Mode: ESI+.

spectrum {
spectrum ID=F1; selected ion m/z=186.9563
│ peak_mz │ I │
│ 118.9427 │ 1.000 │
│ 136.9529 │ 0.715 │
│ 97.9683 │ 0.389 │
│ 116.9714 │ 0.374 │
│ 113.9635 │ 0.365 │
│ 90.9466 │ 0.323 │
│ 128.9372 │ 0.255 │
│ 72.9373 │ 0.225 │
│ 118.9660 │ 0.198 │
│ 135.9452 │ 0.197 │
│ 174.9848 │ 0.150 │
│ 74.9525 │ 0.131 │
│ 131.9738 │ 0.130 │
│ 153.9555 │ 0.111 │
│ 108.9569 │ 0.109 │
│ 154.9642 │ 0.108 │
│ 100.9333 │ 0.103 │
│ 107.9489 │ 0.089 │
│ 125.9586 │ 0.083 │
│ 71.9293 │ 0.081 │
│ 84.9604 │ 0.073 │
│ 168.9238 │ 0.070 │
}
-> Likely inorganic or metal-containing ion. Estimated probability 0.80. RT = 12.4 min

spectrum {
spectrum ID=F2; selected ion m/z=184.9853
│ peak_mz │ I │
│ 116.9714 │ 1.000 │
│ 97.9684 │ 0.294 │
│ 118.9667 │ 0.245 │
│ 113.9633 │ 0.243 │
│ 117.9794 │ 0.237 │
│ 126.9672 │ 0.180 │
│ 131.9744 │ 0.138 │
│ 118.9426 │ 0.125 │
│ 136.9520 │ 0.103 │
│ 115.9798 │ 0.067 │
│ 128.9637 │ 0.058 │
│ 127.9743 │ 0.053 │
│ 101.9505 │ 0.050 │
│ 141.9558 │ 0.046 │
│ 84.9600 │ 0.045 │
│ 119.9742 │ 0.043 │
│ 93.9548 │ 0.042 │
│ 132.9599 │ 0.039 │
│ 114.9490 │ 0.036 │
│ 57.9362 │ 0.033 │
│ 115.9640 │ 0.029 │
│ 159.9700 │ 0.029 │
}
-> Likely inorganic or metal-containing ion. Estimated probability 0.80. RT = 12.3 min

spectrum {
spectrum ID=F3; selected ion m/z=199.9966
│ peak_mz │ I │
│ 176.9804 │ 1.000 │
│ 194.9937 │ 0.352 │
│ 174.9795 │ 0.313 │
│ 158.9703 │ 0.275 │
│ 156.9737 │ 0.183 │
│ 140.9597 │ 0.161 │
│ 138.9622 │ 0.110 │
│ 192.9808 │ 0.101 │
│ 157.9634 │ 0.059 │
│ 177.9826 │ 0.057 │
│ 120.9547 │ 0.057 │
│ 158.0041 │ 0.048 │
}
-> Likely inorganic or metal-containing ion. Estimated probability 0.80. RT = 4.6 min

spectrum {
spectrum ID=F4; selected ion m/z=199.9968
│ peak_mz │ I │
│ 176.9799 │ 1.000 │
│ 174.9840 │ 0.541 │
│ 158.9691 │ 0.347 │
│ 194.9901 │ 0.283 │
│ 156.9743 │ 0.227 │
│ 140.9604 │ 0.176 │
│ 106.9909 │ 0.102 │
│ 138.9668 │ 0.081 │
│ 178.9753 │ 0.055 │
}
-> Likely inorganic or metal-containing ion. Estimated probability 0.80. RT = 4.5 min

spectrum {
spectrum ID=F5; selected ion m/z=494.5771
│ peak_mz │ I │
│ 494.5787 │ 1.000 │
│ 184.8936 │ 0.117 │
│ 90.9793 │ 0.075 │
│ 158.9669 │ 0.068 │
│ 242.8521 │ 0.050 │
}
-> Likely inorganic or metal-containing ion. Estimated probability 0.80. RT = 9.9 min

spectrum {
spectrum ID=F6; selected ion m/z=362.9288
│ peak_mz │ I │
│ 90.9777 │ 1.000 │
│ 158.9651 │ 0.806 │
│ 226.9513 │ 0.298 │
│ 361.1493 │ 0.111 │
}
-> Likely inorganic or metal-containing ion. Estimated probability 0.80. RT = 11.9 min

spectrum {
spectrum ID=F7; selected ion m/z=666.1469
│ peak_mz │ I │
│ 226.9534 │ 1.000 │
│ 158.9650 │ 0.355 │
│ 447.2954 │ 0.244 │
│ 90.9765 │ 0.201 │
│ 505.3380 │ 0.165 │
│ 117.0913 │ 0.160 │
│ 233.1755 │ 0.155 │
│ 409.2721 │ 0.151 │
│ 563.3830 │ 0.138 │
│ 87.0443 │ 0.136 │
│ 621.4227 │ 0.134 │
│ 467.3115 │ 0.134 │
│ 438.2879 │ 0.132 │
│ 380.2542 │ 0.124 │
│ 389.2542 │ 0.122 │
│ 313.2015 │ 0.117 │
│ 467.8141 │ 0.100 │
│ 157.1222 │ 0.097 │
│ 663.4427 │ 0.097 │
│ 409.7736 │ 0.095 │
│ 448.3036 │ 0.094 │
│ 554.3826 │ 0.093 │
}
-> Fragments with one fitting formula: 157.1222 C9H17O2+, 117.0913 C6H13O2+, 87.0443 C4H7O2+. RT = 11.7 min

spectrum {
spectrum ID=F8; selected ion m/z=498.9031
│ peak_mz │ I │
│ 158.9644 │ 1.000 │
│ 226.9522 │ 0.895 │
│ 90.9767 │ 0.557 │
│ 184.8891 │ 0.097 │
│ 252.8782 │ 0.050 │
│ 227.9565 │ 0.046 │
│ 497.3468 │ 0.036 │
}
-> Reads as salt cluster ion (C7H3O10F6Na6+). Estimated probability 0.96. RT = 12.2 min

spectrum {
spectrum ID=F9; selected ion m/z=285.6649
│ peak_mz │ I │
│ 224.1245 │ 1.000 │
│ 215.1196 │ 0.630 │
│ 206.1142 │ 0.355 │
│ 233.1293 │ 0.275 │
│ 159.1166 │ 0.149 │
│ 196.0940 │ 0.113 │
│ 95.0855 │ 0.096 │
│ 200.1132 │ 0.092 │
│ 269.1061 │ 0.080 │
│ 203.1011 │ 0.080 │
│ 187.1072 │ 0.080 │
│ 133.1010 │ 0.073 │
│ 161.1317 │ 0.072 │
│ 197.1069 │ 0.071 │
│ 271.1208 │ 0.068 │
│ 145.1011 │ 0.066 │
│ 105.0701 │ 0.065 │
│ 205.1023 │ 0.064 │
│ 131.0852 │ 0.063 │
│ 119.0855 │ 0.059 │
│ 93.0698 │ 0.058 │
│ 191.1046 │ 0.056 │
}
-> No confident match or formula. RT = 5.2 min

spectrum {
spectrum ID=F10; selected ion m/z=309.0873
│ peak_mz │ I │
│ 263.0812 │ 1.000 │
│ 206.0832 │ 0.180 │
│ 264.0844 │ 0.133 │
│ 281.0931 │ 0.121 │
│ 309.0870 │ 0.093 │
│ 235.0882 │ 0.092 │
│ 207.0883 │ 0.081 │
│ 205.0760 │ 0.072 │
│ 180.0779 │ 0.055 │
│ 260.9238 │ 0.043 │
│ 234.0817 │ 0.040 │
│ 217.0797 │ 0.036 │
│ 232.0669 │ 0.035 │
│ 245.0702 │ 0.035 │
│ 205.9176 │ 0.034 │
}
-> Likely Flazin, O=C(O)c1cc2c([nH]c3ccccc32)c(-c2ccc(CO)o2)n1 (C17H12N2O4, [M+H]+). Class: Harmala alkaloids. Estimated probability 0.81. RT = 4.4 min.
Possible structures for C17H12N2O4 [M+H]+ (probability): Flazin, O=C(O)c1cc2c([nH]c3ccccc32)c(-c2ccc(CO)o2)n1 (81%) | other (19%)
Peak formulas, by exact mass: 205.0760 = C14H9N2+ | 206.0832 = C14H10N2+• | 263.0812 = C16H11N2O2+ loss of CH2O2 | 309.0870 = C17H13N2O4+ (precursor)

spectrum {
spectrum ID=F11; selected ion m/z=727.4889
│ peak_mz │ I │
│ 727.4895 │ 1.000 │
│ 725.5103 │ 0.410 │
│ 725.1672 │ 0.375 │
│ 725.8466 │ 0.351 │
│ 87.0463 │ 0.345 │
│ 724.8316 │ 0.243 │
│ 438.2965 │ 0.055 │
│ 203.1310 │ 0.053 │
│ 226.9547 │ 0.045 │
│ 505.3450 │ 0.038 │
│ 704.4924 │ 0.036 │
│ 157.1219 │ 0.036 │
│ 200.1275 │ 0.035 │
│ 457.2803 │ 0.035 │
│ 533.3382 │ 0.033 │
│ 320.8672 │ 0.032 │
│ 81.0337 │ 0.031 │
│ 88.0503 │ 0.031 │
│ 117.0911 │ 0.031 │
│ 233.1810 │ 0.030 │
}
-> Fragments with one fitting formula: 157.1219 C9H17O2+, 117.0911 C6H13O2+, 81.0337 C5H5O+. RT = 9.9 min

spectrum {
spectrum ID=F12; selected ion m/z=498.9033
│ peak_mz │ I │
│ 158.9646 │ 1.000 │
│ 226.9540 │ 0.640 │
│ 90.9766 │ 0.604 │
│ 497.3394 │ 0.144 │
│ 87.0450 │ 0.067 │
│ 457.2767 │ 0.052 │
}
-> Likely inorganic or metal-containing ion. Estimated probability 0.80. RT = 11.9 min

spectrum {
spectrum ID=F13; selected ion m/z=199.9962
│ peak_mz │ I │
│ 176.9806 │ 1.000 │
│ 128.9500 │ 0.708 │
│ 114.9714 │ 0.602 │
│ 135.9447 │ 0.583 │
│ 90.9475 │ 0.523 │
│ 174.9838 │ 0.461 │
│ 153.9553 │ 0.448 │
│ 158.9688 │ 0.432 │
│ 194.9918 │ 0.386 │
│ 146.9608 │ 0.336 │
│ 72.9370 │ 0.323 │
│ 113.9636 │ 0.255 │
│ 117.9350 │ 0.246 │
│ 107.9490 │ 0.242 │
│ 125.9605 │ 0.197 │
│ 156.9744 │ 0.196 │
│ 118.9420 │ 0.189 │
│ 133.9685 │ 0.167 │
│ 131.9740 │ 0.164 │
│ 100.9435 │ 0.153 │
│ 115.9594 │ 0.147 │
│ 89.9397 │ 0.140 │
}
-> Likely inorganic or metal-containing ion. Estimated probability 0.80. RT = 12.5 min

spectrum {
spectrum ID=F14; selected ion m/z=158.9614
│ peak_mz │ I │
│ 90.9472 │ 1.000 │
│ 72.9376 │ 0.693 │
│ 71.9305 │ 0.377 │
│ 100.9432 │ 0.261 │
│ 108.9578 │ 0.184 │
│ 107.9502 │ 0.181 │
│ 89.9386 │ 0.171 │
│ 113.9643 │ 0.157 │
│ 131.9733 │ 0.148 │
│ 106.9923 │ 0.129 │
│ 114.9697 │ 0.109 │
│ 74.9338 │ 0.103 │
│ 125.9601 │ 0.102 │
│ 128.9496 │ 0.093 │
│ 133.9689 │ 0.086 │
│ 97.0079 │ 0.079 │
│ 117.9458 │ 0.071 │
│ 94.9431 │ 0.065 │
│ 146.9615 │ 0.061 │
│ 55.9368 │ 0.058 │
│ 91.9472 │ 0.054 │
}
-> Likely inorganic or metal-containing ion. Estimated probability 0.80. RT = 12.4 min

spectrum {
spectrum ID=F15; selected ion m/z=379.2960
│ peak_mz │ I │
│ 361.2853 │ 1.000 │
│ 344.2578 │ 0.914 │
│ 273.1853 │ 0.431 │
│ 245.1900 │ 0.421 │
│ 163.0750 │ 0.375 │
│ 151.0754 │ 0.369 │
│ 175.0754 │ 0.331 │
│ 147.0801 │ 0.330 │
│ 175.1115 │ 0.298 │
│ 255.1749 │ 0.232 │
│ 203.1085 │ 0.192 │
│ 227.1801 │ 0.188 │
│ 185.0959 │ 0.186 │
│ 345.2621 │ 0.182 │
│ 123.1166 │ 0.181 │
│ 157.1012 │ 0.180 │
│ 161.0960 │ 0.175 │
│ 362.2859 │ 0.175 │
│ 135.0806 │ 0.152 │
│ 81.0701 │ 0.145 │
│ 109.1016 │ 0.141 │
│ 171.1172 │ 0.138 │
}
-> Ion C22H39N2O3+, likely [M+H]+ of C22H38N2O3; structure open. Estimated probability 0.88. RT = 5.1 min.
Peak formulas, by exact mass: 81.0701 = C6H9+ | 109.1016 = C8H13+ | 123.1166 = C9H15+ | 135.0806 = C9H11O+ | 147.0801 = C10H11O+ | 151.0754 = C9H11O2+ | 157.1012 = C12H13+ | 161.0960 = C11H13O+ | 163.0750 = C10H11O2+ | 171.1172 = C13H15+ | 175.0754 = C11H11O2+ | 175.1115 = C12H15O+ | 185.0959 = C13H13O+ | 245.1900 = C17H25O+ | 344.2578 = C22H34NO2+ loss of H2O + NH3 | 361.2853 = C22H37N2O2+ loss of H2O

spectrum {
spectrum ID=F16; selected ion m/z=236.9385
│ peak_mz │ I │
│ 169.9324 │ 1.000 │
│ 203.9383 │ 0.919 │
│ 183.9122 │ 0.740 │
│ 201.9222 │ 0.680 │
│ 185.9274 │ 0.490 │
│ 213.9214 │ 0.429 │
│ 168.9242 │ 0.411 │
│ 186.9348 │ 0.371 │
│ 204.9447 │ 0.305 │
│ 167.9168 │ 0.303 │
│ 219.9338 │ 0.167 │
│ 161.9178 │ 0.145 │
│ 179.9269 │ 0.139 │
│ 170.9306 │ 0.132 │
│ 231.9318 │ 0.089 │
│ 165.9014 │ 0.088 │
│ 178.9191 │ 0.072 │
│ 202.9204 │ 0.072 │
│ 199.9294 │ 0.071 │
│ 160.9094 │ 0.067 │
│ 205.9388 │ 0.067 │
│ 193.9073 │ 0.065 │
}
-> Likely inorganic or metal-containing ion. Estimated probability 0.80. RT = 12.4 min

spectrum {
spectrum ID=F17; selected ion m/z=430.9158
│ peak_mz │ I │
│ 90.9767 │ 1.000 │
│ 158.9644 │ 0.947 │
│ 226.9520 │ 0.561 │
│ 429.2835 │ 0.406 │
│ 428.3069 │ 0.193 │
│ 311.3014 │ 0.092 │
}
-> Reads as salt cluster ion (C6H6O12Na7+). Estimated probability 0.84. RT = 12.0 min

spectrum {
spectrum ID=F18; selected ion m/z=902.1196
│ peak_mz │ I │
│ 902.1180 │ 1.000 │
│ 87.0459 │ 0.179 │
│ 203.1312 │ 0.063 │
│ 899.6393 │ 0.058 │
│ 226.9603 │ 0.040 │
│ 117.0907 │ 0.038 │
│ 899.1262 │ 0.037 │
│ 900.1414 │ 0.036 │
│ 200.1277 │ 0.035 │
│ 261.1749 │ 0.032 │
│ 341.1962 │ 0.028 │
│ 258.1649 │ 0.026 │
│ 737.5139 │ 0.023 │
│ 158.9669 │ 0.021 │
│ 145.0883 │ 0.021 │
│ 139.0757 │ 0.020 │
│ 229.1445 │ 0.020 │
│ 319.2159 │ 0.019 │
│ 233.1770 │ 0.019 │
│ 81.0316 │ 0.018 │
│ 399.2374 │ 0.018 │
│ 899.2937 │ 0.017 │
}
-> Fragments with one fitting formula: 139.0757 C8H11O2+, 117.0907 C6H13O2+. RT = 10.8 min

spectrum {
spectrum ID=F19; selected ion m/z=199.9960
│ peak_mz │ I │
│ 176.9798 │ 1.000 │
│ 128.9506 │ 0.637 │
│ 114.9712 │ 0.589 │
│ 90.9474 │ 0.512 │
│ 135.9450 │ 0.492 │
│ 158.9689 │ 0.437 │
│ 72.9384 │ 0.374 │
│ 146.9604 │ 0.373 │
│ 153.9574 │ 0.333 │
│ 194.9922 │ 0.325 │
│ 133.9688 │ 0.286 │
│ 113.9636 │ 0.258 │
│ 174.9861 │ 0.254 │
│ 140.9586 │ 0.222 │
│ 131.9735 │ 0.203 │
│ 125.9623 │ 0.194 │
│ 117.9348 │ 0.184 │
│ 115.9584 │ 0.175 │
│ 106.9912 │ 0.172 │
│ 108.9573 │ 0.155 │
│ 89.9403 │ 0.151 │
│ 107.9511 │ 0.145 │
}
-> Likely inorganic or metal-containing ion. Estimated probability 0.80. RT = 12.4 min

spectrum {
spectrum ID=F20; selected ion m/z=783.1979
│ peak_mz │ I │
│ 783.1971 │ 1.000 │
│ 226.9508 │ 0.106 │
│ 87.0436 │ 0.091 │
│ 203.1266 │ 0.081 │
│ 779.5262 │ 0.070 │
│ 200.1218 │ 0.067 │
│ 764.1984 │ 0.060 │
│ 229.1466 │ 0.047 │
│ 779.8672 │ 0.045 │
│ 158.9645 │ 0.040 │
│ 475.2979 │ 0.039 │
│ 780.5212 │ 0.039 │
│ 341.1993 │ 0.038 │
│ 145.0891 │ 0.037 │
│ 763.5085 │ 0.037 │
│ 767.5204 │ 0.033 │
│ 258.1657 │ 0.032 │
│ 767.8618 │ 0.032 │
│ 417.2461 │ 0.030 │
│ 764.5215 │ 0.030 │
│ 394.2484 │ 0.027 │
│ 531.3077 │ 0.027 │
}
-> Fragments with one fitting formula: 87.0436 C4H7O2+. RT = 11.8 min

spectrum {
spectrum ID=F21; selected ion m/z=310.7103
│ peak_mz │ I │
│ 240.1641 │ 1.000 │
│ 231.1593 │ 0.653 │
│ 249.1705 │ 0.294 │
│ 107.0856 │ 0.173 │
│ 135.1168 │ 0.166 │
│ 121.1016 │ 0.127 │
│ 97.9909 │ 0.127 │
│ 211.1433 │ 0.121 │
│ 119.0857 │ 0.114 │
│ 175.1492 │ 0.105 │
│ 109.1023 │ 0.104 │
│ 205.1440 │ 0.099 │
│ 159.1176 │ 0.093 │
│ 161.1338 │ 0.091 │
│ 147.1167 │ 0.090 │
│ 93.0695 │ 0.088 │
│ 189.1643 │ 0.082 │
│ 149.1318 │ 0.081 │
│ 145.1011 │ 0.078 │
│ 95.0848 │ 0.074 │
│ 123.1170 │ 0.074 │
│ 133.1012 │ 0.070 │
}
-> Fragments with one fitting formula: 107.0856 C8H11+, 93.0695 C7H9+. RT = 7.5 min

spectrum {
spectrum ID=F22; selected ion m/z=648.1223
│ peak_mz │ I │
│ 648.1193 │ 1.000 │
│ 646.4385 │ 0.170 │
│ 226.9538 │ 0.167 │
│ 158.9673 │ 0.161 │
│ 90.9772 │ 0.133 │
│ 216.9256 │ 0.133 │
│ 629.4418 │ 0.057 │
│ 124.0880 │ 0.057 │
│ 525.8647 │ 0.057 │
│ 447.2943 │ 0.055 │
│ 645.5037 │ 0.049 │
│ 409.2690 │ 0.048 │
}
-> Likely inorganic or metal-containing ion. Estimated probability 0.80. RT = 11.1 min

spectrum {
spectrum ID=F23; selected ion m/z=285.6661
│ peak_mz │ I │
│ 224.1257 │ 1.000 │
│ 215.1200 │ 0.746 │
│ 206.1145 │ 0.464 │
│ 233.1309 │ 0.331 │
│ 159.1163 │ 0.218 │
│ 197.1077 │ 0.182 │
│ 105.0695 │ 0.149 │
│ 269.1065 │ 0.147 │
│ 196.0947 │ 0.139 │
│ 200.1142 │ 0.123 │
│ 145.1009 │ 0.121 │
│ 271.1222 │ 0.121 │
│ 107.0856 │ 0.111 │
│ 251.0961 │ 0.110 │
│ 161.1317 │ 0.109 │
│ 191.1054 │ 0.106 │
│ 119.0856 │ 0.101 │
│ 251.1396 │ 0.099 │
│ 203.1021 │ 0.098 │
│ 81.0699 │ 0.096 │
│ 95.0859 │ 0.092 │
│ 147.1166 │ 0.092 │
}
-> Fragments with one fitting formula: 81.0699 C6H9+. RT = 5.1 min

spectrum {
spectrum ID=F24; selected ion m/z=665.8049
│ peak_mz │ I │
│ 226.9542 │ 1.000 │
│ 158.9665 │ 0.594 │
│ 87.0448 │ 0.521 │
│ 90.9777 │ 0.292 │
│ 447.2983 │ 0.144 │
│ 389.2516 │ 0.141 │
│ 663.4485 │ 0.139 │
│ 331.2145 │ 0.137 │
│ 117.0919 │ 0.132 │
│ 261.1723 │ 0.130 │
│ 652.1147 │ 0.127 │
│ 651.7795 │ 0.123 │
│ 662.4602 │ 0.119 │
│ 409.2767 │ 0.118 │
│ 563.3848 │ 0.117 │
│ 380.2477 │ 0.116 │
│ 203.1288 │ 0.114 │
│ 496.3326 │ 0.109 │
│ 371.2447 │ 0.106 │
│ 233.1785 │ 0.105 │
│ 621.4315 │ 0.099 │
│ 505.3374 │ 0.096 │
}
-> Likely inorganic or metal-containing ion. This scan alone may not settle the call. Estimated probability 0.78. RT = 11.5 min

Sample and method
Organism: Mus musculus
Mass spectrometer: maXis
Study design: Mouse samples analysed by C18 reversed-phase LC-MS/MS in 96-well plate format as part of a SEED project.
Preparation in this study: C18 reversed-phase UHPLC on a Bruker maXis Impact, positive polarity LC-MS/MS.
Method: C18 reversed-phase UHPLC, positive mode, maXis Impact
Title: SEED - select analysis files
Accession: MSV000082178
